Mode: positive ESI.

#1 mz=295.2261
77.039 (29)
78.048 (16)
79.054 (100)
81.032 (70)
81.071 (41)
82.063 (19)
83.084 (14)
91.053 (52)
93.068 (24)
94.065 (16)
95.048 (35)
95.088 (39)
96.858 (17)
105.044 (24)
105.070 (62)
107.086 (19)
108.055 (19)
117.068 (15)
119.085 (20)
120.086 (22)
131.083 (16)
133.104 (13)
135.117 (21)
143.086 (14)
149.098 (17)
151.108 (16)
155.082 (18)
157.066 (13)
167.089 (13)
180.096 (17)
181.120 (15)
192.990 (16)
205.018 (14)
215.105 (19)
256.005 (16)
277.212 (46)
Composition C18H31O3+; not identified further. Retention 3.0 min.

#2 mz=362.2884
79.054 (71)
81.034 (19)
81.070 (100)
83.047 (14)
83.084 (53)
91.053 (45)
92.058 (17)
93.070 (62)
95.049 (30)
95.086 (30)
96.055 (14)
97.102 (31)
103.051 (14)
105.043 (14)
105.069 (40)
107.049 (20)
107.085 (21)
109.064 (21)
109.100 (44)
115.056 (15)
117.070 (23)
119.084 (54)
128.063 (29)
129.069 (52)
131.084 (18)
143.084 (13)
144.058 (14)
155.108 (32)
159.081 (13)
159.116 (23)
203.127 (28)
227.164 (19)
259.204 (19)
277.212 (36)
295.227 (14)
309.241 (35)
Main product ions: 129.069 C10H9+, 109.100 C8H13+, 93.070 C7H9+, 91.053 C7H7+, 81.070 C6H9+, 79.054 C6H7+. Probably FA 18:1;O3 methyl ester, C19H36O5, as [M+NH4]+. Retention 3.1 min.

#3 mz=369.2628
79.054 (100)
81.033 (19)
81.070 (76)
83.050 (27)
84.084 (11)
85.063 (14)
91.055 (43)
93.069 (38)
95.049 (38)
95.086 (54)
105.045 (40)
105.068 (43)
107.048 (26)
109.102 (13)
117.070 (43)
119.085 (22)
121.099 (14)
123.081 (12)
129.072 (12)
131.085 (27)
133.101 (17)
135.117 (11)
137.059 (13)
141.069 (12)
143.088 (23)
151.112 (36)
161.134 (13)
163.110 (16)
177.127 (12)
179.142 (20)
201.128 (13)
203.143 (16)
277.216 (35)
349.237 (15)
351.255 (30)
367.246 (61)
Composition C21H37O5+; not identified further. This scan alone may not settle the call. Retention 3.1 min.

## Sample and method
Source: Mus musculus
Instrument: maXis
Study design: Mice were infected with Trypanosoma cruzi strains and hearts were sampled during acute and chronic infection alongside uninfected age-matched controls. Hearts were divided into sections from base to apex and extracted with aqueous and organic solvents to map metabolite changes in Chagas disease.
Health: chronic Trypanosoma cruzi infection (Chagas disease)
Material: heart tissue
Title: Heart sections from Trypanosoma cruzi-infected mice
